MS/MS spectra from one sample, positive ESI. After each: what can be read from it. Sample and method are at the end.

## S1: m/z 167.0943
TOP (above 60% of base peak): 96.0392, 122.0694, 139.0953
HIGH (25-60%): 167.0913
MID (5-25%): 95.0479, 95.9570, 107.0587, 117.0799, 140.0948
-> Best ion formula, uncertain: C7H11N4O+. This scan alone may not settle the call. Some main peaks are unassigned, so the spectrum may be mixed. Retention 2.0 min.

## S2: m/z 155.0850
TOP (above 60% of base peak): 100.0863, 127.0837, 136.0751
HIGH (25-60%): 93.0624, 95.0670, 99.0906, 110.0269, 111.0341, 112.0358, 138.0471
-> Mass differences fit C2H7N to 110.0269. Retention 2.8 min.

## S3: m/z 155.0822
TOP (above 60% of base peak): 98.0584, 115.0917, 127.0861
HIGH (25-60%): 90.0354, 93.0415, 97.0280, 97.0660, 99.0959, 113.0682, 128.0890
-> Likely formula C7H10N2O2 ([M+H]+, ion C7H11N2O2+). Some main peaks are unassigned, so the spectrum may be mixed. Retention 2.9 min.

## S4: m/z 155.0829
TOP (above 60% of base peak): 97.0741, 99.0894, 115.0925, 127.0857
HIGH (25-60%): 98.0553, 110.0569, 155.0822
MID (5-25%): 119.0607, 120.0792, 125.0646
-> Best ion formula, uncertain: C7H11N2O2+. This scan alone may not settle the call. Some main peaks are unassigned, so the spectrum may be mixed. Retention 3.0 min.

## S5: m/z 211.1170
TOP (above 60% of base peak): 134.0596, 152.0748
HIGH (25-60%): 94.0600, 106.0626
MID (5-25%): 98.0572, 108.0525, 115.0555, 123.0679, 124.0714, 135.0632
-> The ion at 106.0626 would be the monomer if this is a proton-bound dimer. Retention 3.2 min.

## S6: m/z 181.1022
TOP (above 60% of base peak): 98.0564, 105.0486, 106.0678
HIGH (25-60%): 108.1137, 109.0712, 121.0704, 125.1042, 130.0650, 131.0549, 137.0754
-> No annotation. Retention 3.3 min.

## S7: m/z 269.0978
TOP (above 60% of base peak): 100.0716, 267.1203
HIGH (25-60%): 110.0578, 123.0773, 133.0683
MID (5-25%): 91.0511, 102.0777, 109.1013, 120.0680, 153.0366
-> Fragments with one fitting formula: 109.1013 C8H13+. Retention 3.9 min.

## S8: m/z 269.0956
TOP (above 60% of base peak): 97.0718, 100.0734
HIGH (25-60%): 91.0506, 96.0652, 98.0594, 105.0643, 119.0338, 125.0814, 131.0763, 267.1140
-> Best ion formula, uncertain: C12H17N2O3S+. Retention 4.0 min.

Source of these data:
Source: Bacillus subtilis
MS platform: micrOTOF-Q II
Preparation in this study: Cultures in A1 liquid medium extracted with ethyl acetate; reverse phase C18 LC-MS on micrOTOF-Q II, electrospray positive mode.
Run details: method: C18 reverse phase, ESI positive, micrOTOF-Q II; extract: ethyl acetate; material: bacterial culture extract; insecticidal activity class: C; medium: A1 liquid medium
Data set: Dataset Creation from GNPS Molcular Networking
Keywords: Marine, Bacteria
MassIVE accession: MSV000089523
